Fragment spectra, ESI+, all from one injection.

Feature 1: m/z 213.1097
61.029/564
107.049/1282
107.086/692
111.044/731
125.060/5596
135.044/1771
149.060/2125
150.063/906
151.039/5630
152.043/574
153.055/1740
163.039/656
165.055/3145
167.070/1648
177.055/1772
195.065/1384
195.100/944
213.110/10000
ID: Best ion formula, uncertain: C9H18NaO4+. The call may need more than this one scan. Much of the strong signal is not assigned to this ion. Elutes at 65 s.

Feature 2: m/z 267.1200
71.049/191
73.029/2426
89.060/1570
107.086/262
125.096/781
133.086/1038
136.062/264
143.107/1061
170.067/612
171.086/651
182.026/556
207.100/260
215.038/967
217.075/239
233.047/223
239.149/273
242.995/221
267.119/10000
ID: Best ion formula, uncertain: C12H20NaO5+. (p = 0.59). Elutes at 64 s.
Peaks: 267.119 C12H20NaO5+ (precursor); 207.100 C10H16NaO3+; 143.107 C8H15O2+; 133.086 C6H13O3+; 125.096 C8H13O+; 107.086 C8H11+; 89.060 C4H9O2+; 73.029 C3H5O2+; 71.049 C4H7O+

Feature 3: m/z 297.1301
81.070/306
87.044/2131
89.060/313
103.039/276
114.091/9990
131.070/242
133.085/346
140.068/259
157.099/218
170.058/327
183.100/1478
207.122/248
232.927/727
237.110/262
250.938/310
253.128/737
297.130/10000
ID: Best ion formula, uncertain: C13H22NaO6+. Another ion of the same compound would help confirm this. Elutes at 68 s.

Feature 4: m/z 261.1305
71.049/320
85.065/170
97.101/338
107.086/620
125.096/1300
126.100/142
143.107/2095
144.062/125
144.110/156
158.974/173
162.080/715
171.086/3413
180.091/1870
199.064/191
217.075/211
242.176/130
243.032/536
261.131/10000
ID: Composition C10H22NaO6+; not identified further. Another ion of the same compound would help confirm this. Elutes at 65 s.

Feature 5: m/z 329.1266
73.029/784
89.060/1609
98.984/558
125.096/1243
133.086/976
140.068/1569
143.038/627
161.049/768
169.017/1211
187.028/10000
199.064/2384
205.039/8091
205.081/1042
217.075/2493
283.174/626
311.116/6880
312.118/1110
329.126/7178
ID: Precursor loses H2O to 311.116. Small ions: 133.086 C6H13O3+, 89.060 C4H9O2+, 73.029 C3H5O2+. No confident formula. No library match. Elutes at 63 s.

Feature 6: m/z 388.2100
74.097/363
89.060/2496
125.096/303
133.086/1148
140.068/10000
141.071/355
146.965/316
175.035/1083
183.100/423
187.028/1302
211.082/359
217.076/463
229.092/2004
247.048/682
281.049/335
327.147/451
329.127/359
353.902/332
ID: Best ion formula, uncertain: C22H30NO5+. This scan alone may not settle the call. Much of the strong signal is not assigned to this ion. Elutes at 64 s.

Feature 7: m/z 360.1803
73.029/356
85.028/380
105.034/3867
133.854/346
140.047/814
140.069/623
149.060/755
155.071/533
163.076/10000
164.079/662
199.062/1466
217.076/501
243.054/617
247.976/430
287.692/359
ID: Best ion formula, uncertain: C20H26NO5+. (p = 0.81). Elutes at 67 s.
Peaks: 199.062 C12H9NO2+•; 163.076 C10H11O2+; 155.071 C8H11O3+; 149.060 C9H9O2+; 105.034 C7H5O+
Structure candidates for C20H22O5 [M+NH4]+, most likely first: Di(propylene glycol) dibenzoate, CC(COCC(C)OC(=O)c1ccccc1)OC(=O)c1ccccc1 (0.30); 2-(2-benzoyloxypropoxy)propyl benzoate, CC(COC(=O)c1ccccc1)OCC(C)OC(=O)c1ccccc1 (0.10); 3-(3-benzoyloxypropoxy)propyl benzoate, O=C(OCCCOCCCOC(=O)c1ccccc1)c1ccccc1 (0.09); 2-(1-benzoyloxypropan-2-yloxy)propyl benzoate, CC(COC(=O)c1ccccc1)OC(C)COC(=O)c1ccccc1 (0.04); none of these (0.47)

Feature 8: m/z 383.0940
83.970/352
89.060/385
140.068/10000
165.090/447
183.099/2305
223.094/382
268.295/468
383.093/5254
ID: Best ion formula, uncertain: C15H20NaO10+. This scan alone may not settle the call. Much of the strong signal is not assigned to this ion. Elutes at 66 s.

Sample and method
Sample origin: Homo sapiens
MS platform: Q Exactive
Sample: extract: ethanol-water (9:1); material: oral cavity swab; time: day 3; method: C18 reverse phase, positive ESI, Q Exactive
